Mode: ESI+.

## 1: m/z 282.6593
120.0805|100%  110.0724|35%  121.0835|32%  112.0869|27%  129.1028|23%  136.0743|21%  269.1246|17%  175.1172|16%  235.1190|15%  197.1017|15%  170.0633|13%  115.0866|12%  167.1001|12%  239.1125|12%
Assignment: Not annotated. tR 203 s.

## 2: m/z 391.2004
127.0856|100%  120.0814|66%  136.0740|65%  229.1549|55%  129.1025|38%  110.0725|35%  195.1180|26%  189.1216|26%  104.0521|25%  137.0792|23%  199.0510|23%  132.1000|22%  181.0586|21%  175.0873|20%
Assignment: By mass alone: 129.1025 C6H13N2O+, 120.0814 C8H10N+. Often a marker: 120.0814 (phenylalanine immonium); isomers are possible. tR 211 s.

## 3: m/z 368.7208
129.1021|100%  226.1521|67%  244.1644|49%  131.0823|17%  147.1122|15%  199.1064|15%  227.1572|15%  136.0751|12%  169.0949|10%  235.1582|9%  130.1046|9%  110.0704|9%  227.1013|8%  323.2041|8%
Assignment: By mass alone: 110.0704 C5H8N3+. tR 185 s.

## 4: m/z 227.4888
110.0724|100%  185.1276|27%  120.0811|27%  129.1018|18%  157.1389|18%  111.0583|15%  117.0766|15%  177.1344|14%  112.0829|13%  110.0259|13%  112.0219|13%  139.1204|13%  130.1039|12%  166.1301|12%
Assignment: Unassigned. tR 186 s.

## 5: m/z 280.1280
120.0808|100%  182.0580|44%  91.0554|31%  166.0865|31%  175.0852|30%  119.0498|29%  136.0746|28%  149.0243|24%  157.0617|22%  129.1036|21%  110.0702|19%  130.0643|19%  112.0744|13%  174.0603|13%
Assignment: By mass alone: 130.0643 C9H8N+, 120.0808 C8H10N+, 110.0702 C5H8N3+. Often a marker: 130.0643 (indole methylene), 120.0808 (phenylalanine immonium), 110.0702 (histidine immonium); isomers are possible. tR 75 s.

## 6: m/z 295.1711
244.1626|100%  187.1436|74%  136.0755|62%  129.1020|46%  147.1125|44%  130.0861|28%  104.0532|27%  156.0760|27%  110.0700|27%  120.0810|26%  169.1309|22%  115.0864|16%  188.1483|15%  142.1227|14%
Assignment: No annotation. tR 191 s.

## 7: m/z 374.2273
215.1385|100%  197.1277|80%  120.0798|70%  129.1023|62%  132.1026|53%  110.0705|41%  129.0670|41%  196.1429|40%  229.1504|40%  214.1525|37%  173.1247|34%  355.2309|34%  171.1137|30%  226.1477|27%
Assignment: By mass alone: 132.1026 C6H14NO2+, 129.1023 C6H13N2O+, 120.0798 C8H10N+. Often a marker: 120.0798 (phenylalanine immonium); isomers are possible. tR 213 s.

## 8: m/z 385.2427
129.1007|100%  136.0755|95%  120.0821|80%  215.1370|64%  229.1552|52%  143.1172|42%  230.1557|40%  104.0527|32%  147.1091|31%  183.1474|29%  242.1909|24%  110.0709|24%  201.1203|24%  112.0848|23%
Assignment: No annotation. tR 210 s.

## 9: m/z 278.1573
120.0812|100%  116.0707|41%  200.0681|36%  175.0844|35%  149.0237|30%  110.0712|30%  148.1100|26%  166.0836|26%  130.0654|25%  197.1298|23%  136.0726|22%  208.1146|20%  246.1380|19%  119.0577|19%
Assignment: By mass alone: 130.0654 C9H8N+, 120.0812 C8H10N+. Often a marker: 130.0654 (indole methylene), 120.0812 (phenylalanine immonium); isomers are possible. tR 88 s.

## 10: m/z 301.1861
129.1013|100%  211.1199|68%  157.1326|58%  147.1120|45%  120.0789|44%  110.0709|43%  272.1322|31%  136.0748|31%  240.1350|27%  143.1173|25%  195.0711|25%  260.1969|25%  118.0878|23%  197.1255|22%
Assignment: By mass alone: 147.1120 C6H15N2O2+. tR 191 s.

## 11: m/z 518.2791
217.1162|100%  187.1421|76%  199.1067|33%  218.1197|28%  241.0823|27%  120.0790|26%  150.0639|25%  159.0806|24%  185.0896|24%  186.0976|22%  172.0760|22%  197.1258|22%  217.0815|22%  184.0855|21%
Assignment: Unknown. tR 183 s.

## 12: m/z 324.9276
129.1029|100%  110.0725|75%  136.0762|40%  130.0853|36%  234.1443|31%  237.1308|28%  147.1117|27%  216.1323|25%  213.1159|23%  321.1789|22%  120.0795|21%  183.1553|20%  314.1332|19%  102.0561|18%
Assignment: Unassigned. tR 187 s.

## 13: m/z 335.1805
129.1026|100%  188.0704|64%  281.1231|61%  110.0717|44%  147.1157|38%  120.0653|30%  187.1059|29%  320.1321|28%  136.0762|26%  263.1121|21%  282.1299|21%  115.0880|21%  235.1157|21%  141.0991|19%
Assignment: By mass alone: 147.1157 C11H15+, 136.0762 C8H10NO+, 129.1026 C6H13N2O+, 120.0653 C4H10NO3+. Often a marker: 136.0762 (tyrosine immonium); isomers are possible. tR 192 s.

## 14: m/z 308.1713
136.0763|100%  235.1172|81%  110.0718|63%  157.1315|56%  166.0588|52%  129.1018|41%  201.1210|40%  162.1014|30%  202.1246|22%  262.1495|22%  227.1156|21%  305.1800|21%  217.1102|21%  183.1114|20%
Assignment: Mass differences fit C3H9NO2 to 217.1102. By mass alone: 162.1014 C9H12N3+. tR 215 s.

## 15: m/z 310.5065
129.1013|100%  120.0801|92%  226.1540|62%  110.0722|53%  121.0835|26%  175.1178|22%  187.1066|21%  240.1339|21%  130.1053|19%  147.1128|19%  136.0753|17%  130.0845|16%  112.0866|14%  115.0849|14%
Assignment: No annotation. tR 189 s.

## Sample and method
Organism or sample type: Homo sapiens
Instrument: maXis
Material: cystic fibrosis sputum
Treatment: uncultured sputum
Clinical group: cystic fibrosis
Data set: WinCF pH Experiment Dec 2015
